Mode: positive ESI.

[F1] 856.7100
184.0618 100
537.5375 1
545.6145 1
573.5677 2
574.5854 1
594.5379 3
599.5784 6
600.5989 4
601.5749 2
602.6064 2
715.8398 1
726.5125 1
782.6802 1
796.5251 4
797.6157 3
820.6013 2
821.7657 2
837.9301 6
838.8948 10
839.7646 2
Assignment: Tentative composition C50H99NO7P+. This scan alone may not settle the call. tR 1503 s.

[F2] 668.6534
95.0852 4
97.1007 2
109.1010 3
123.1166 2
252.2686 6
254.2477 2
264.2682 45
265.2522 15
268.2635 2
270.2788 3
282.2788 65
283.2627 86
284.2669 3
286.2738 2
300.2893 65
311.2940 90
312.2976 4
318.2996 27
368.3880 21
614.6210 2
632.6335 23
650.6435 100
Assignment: Likely the lipid Cer 42:0;O3 (C42H85NO4, [M+H]+). tR 1494 s.
Peak assignments: 650.6435: C42H84NO3+ (loss of H2O); 632.6335: C42H82NO2+ (loss of 2 H2O); 368.3880: C24H50NO+; 318.2996: C18H40NO3+; 311.2940: C20H39O2+; 300.2893: C18H38NO2+; 283.2627: C18H35O2+; 282.2788: C18H36NO+; 265.2522: C18H33O+; 264.2682: C18H34N+; 252.2686: C17H34N+; 95.0852: C7H11+

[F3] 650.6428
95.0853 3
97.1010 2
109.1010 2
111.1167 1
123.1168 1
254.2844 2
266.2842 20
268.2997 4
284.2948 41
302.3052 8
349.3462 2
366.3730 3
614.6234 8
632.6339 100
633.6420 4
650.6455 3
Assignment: A weak lead: Cer 42:1;O2, C42H83NO3, [M+H]+. tR 1486 s.
Peak assignments: 650.6455: C42H84NO3+ (precursor); 632.6339: C42H82NO2+ (loss of H2O); 614.6234: C42H80NO+ (loss of 2 H2O); 302.3052: C18H40NO2+; 284.2948: C18H38NO+; 266.2842: C18H36N+

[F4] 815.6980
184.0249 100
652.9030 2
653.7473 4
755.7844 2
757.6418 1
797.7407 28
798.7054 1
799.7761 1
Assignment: Composition C47H96N2O6P+; not identified further. This scan alone may not settle the call. tR 1484 s.

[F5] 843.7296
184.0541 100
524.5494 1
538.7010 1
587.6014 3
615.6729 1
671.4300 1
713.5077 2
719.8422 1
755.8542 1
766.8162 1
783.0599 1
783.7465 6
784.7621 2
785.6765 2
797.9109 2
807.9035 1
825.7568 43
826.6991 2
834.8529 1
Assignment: Tentative composition C49H100N2O6P+. This scan alone may not settle the call. tR 1513 s.

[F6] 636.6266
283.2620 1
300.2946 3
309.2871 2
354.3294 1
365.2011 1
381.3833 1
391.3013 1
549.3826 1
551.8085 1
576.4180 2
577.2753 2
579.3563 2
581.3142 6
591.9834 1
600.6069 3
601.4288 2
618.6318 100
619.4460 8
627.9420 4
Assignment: Composition C41H82NO3+; not identified further. This scan alone may not settle the call. Some main peaks are unassigned, so the spectrum may be mixed. tR 1499 s.

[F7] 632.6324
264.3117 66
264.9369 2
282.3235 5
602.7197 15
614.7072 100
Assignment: Tentative composition C42H82NO2+. This scan alone may not settle the call. Some main peaks are unassigned, so the spectrum may be mixed. tR 1522 s.

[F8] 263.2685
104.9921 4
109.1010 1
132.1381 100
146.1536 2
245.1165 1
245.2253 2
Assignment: Tentative composition C14H35N2O2+. tR 1515 s.
Peak assignments: 132.1381: C7H18NO+

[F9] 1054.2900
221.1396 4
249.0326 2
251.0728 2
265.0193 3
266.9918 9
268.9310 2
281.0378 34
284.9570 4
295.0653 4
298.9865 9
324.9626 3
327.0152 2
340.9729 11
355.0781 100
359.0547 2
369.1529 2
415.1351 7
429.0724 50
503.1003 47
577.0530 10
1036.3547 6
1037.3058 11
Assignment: Likely siloxane background ion. This scan alone may not settle the call. tR 1509 s.

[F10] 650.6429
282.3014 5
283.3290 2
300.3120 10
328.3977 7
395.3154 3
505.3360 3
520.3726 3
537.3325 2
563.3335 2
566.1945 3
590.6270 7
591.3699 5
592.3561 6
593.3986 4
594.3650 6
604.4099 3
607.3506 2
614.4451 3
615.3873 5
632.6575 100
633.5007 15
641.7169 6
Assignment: Tentative composition C42H84NO3+. This scan alone may not settle the call. tR 1530 s.

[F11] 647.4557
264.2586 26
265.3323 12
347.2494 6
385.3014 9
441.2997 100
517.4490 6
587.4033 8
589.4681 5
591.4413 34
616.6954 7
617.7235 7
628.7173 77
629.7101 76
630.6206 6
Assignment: Tentative composition C42H64O3P+. This scan alone may not settle the call. tR 1492 s.

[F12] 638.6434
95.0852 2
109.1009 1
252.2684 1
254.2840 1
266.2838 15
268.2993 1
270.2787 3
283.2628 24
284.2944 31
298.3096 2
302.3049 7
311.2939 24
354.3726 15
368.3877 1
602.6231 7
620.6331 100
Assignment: Likely the lipid Cer 41:0;O2 (C41H83NO3, [M+H]+). tR 1516 s.
Peak assignments: 620.6331: C41H82NO2+ (loss of H2O); 602.6231: C41H80NO+ (loss of 2 H2O); 354.3726: C23H48NO+; 311.2939: C20H39O2+; 302.3049: C18H40NO2+; 284.2944: C18H38NO+; 283.2628: C18H35O2+; 266.2838: C18H36N+

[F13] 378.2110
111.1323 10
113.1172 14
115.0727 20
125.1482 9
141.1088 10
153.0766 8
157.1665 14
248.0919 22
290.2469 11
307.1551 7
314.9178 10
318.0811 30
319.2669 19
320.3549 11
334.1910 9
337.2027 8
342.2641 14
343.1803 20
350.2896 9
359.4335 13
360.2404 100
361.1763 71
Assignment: Tentative composition C17H32NO8+. This scan alone may not settle the call. tR 1506 s.

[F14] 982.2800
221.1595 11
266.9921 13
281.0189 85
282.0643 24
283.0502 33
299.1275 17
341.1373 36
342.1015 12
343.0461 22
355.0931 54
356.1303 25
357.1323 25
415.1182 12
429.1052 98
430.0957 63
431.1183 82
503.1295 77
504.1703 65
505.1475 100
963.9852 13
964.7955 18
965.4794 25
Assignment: Tentative composition C43H52NO25+. This scan alone may not settle the call. tR 1483 s.
Peak assignments: 505.1475: C28H25O9+; 504.1703: C21H30NO13+; 431.1183: C18H23O12+; 430.0957: C17H20NO12+; 429.1052: C21H19NO9+•; 415.1182: C25H19O6+; 357.1323: C20H21O6+; 342.1015: C11H20NO11+; 341.1373: C20H21O5+; 299.1275: C18H19O4+

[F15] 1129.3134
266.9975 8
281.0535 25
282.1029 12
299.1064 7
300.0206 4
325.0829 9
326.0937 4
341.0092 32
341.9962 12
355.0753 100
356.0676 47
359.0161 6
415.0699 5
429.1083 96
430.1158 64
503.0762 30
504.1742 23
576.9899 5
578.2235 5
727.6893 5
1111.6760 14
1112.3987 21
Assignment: Likely siloxane background ion. This scan alone may not settle the call. tR 1534 s.

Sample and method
Acquired on: LTQ Velos ETD
Preparation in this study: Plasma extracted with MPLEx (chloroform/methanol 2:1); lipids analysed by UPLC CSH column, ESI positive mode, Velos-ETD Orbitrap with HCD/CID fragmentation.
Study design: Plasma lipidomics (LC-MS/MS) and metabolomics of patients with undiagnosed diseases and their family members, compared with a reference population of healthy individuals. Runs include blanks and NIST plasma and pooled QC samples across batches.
Method: LC-MS/MS lipidomics, positive mode
Run type: pooled QC
Title: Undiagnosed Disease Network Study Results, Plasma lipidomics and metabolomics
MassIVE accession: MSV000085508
